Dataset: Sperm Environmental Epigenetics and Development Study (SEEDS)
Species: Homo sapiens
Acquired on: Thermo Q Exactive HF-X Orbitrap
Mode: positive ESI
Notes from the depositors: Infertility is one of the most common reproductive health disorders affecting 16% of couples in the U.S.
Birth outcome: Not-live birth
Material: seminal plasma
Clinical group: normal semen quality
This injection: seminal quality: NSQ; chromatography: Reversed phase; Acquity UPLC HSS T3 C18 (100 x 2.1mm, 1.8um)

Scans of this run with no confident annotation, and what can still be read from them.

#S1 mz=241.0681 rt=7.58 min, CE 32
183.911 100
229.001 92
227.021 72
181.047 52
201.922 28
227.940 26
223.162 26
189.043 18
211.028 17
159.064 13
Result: Composition C9H14NaO6+; not identified further. Some main peaks are unassigned, so the spectrum may be mixed.

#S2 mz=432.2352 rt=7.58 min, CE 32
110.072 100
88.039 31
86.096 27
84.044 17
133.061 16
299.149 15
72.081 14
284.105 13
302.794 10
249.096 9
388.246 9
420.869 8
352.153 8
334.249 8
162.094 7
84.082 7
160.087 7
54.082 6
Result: Best ion formula, uncertain: C22H35NNaO6+. This ion alone may not settle the call.

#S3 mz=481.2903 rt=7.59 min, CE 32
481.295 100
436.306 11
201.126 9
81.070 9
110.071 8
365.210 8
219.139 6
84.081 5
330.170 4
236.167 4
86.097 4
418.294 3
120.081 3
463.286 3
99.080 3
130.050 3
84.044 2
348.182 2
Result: Low-mass fragments fit 130.050 C5H8NO3+, 120.081 C8H10N+, 110.071 C5H8N3+, 99.080 C6H11O+, 86.097 C5H12N+, 84.081 C5H10N+, 84.044 C4H6NO+, 81.070 C6H9+. Commonly read as 120.081 (phenylalanine immonium), 110.071 (histidine immonium), 86.097 (leucine or isoleucine immonium), though other structures fit. No confident formula. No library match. The spectrum may be mixed.

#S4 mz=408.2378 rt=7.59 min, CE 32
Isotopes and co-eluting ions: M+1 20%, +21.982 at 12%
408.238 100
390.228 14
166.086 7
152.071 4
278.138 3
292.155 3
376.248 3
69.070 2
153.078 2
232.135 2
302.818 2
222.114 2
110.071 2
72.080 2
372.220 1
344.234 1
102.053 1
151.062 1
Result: Best ion formula, uncertain: C22H34NO6+.
Fragment ions: 69.070 C5H9+ | 72.080 C4H10N+ | 152.071 C8H10NO2+ | 153.078 C8H11NO2+• | 166.086 C9H12NO2+ | 278.138 C15H20NO4+ | 292.155 C16H22NO4+ | 390.228 C22H32NO5+ | 408.238 precursor

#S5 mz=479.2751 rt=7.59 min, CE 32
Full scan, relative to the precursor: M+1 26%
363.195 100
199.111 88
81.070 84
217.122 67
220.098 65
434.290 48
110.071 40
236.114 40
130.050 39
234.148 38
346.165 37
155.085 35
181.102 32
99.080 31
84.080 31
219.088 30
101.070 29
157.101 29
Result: Low-mass fragments fit 157.101 C12H13+, 130.050 C5H8NO3+, 110.071 C5H8N3+, 99.080 C6H11O+, 84.080 C5H10N+, 81.070 C6H9+. Commonly read as 110.071 (histidine immonium), 84.080 (lysine or pipecolate immonium), though other structures fit. No confident formula. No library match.

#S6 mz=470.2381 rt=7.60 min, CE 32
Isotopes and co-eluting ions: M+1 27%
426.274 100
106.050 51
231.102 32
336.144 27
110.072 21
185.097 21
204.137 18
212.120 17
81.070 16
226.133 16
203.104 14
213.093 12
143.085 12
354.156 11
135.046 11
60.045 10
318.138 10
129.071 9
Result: Best ion formula, uncertain: C23H36NO9+.
Fragment ions: 60.045 C2H6NO+ | 81.070 C6H9+ | 106.050 C3H8NO3+ | 143.085 C11H11+ | 185.097 C13H13O+ | 212.120 C15H16O+• | 231.102 C14H15O3+ | 336.144 C17H22NO6+ | 354.156 C17H24NO7+

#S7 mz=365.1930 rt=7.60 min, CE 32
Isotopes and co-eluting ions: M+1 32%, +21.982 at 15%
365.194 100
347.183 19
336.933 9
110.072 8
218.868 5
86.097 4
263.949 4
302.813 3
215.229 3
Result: Losses from the precursor: H2O to 347.183. Low-mass fragments fit 110.072 C5H8N3+. Commonly read as 110.072 (histidine immonium), though other structures fit. No confident formula. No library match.

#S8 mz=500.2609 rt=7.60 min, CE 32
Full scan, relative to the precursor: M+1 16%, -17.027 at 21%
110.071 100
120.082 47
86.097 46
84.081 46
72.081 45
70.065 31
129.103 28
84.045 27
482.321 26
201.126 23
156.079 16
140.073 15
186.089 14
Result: Low-mass fragments fit 110.071 C5H8N3+, 86.097 C5H12N+, 84.081 C5H10N+, 84.045 C4H6NO+, 72.081 C4H10N+, 70.065 C4H8N+. Commonly read as 110.071 (histidine immonium), 86.097 (leucine or isoleucine immonium), 84.081 (lysine or pipecolate immonium), though other structures fit. No confident formula. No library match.

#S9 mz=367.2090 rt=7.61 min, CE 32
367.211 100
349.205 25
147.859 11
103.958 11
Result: Composition C18H32NaO6+; not identified further. A better scan would help confirm this.

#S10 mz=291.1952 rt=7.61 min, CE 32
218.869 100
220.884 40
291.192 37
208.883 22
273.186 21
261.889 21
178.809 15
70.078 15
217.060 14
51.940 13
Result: Composition C18H27O3+; not identified further. A better scan would help confirm this. Some main peaks are unassigned, so the spectrum may be mixed.

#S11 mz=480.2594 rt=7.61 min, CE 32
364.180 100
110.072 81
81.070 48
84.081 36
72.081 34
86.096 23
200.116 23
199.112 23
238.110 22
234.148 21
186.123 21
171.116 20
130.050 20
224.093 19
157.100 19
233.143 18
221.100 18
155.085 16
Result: Composition C25H38NO8+; not identified further. A better scan would help confirm this. The spectrum may be mixed.
Fragment ions: 72.081 C4H10N+ | 81.070 C6H9+ | 84.081 C5H10N+ | 86.096 C5H12N+ | 130.050 C5H8NO3+ | 155.085 C12H11+ | 171.116 C13H15+ | 199.112 C14H15O+ | 234.148 C14H20NO2+

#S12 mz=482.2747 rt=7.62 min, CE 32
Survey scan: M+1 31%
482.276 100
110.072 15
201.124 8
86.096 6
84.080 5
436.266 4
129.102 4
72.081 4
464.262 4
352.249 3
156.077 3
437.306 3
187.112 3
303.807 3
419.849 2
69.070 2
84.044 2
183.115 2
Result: Composition C25H40NO8+; not identified further. A better scan would help confirm this.

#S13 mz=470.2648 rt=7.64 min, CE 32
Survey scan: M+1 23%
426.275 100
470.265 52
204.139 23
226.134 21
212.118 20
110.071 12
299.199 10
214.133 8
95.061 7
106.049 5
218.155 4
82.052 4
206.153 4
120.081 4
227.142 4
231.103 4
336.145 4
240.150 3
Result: Best ion formula, uncertain: C26H36N3O5+.
Fragment ions: 95.061 C5H7N2+ | 106.049 C3H8NO3+ | 110.071 C5H8N3+ | 120.081 C8H10N+ | 204.139 C13H18NO+ | 206.153 C13H20NO+ | 212.118 C13H14N3+ | 214.133 C13H16N3+ | 226.134 C14H16N3+ | 299.199 C18H25N3O+• | 426.275 C25H36N3O3+ | 470.265 precursor

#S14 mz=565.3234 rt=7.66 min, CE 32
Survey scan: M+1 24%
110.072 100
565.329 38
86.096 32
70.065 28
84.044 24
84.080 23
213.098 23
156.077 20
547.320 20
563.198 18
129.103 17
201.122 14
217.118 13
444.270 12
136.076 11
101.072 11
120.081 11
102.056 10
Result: Low-mass fragments fit 156.077 C6H10N3O2+, 136.076 C8H10NO+, 129.103 C6H13N2O+, 120.081 C8H10N+, 110.072 C5H8N3+, 86.096 C5H12N+, 84.080 C5H10N+, 84.044 C4H6NO+, 70.065 C4H8N+. Commonly read as 110.072 (histidine immonium), 86.096 (leucine or isoleucine immonium), 84.080 (lysine or pipecolate immonium), though other structures fit. No confident formula. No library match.

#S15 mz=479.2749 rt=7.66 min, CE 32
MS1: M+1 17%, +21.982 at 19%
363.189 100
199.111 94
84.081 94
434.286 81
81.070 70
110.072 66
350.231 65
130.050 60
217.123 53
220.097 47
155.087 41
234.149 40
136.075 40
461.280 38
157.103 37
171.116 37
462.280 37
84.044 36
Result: Losses from the precursor: C5H7NO3 to 350.231. Low-mass fragments fit 171.116 C13H15+, 130.050 C5H8NO3+, 110.072 C5H8N3+, 84.081 C5H10N+, 84.044 C4H6NO+, 81.070 C6H9+. Commonly read as 110.072 (histidine immonium), 84.081 (lysine or pipecolate immonium), 84.044 (glutamate or glutamine fragment), though other structures fit. No confident formula. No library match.

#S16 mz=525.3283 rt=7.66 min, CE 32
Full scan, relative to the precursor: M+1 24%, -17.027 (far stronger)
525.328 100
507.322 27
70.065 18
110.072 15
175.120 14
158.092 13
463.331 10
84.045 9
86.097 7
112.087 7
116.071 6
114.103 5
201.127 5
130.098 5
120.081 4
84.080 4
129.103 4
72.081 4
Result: Best ion formula, uncertain: C26H45N4O7+.
Fragment ions: 70.065 C4H8N+ | 72.081 C4H10N+ | 84.045 C4H6NO+ | 84.080 C5H10N+ | 86.097 C5H12N+ | 110.072 C5H8N3+ | 112.087 C5H10N3+ | 114.103 C5H12N3+ | 116.071 C5H10NO2+ | 120.081 C8H10N+ | 129.103 C6H13N2O+ | 130.098 C5H12N3O+ | 158.092 C6H12N3O2+ | 175.120 C6H15N4O2+ | 201.127 C14H17O+ | 525.328 precursor

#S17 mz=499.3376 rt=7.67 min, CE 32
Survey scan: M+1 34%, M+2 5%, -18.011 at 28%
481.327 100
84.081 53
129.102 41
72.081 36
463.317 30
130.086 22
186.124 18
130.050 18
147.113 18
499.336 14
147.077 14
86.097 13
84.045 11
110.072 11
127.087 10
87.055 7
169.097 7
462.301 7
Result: C26H47N2O7+; most likely C26H46N2O7 as [M+H]+. No structure assigned.
Fragment ions: 72.081 C4H10N+ | 84.045 C4H6NO+ | 84.081 C5H10N+ | 86.097 C5H12N+ | 87.055 C3H7N2O+ | 127.087 C6H11N2O+ | 129.102 C6H13N2O+ | 130.050 C5H8NO3+ | 130.086 C6H12NO2+ | 147.077 C5H11N2O3+ | 147.113 C6H15N2O2+ | 169.097 C8H13N2O2+ | 463.317 C26H43N2O5+ | 481.327 C26H45N2O6+ | 499.336 precursor

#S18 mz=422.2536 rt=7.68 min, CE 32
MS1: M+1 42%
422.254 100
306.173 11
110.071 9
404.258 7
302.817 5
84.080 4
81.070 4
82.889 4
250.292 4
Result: Best ion formula, uncertain: C23H36NO6+. A better scan would help confirm this.

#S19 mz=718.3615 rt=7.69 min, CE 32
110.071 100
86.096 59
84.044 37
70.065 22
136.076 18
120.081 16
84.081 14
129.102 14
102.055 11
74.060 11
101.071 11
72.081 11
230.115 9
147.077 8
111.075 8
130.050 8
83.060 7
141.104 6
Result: Best ion formula, uncertain: C30H52N7O13+. A better scan would help confirm this.
Fragment ions: 70.065 C4H8N+ | 72.081 C4H10N+ | 74.060 C3H8NO+ | 83.060 C4H7N2+ | 84.044 C4H6NO+ | 84.081 C5H10N+ | 86.096 C5H12N+ | 101.071 C4H9N2O+ | 102.055 C4H8NO2+ | 110.071 C5H8N3+ | 120.081 C8H10N+ | 129.102 C6H13N2O+ | 130.050 C5H8NO3+ | 136.076 C8H10NO+ | 147.077 C5H11N2O3+ | 230.115 C10H12N7+

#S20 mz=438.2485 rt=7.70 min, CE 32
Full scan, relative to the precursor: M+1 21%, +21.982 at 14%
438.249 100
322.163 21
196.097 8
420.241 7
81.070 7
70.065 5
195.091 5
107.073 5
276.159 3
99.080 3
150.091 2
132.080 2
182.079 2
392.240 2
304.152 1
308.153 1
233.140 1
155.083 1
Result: Best ion formula, uncertain: C23H36NO7+.

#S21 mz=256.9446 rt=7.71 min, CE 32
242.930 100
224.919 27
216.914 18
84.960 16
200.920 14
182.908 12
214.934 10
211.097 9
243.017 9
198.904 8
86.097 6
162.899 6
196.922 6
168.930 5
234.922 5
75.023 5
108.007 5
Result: Likely inorganic or metal-containing ion.

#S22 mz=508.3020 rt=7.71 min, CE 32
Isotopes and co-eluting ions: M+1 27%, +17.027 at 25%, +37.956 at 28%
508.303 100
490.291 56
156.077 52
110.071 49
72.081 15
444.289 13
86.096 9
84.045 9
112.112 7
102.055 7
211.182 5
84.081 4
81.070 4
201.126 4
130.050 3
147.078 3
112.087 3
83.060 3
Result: Best ion formula, uncertain: C26H42N3O7+.
Fragment ions: 72.081 C4H10N+ | 81.070 C6H9+ | 83.060 C4H7N2+ | 84.045 C4H6NO+ | 84.081 C5H10N+ | 86.096 C5H12N+ | 102.055 C4H8NO2+ | 110.071 C5H8N3+ | 112.087 C5H10N3+ | 112.112 C7H14N+ | 130.050 C5H8NO3+ | 156.077 C6H10N3O2+ | 490.291 C26H40N3O6+ | 508.303 precursor

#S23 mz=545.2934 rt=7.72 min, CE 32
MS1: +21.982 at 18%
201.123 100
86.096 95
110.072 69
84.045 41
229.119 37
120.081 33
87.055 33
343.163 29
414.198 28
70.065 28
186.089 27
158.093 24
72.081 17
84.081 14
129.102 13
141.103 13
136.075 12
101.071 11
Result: C23H41N6O9+; most likely C23H40N6O9 as [M+H]+. No structure assigned. A better scan would help confirm this.
Fragment ions: 70.065 C4H8N+ | 72.081 C4H10N+ | 84.045 C4H6NO+ | 84.081 C5H10N+ | 86.096 C5H12N+ | 87.055 C3H7N2O+ | 101.071 C4H9N2O+ | 110.072 C5H8N3+ | 120.081 C8H10N+ | 129.102 C6H13N2O+ | 141.103 C7H13N2O+ | 158.093 C6H12N3O2+ | 201.123 C9H17N2O3+ | 343.163 C16H25NO7+• | 414.198 C17H28N5O7+

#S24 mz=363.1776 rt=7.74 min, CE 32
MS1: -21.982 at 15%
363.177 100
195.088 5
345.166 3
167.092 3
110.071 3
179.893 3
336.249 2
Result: Best ion formula, uncertain: C16H23N6O4+.
Fragment ions: 110.071 C5H8N3+ | 167.092 C7H11N4O+ | 195.088 C8H11N4O2+ | 345.166 C16H21N6O3+ | 363.177 precursor

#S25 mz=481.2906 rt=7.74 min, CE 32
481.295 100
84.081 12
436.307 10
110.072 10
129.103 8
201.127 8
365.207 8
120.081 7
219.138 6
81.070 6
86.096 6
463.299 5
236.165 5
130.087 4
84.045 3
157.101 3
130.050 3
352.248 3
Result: Low-mass fragments fit 157.101 C12H13+, 130.087 C6H12NO2+, 130.050 C5H8NO3+, 129.103 C6H13N2O+, 120.081 C8H10N+, 110.072 C5H8N3+, 86.096 C5H12N+, 84.081 C5H10N+, 84.045 C4H6NO+, 81.070 C6H9+. Commonly read as 120.081 (phenylalanine immonium), 110.072 (histidine immonium), 86.096 (leucine or isoleucine immonium), though other structures fit. No confident formula. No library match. The spectrum may be mixed.
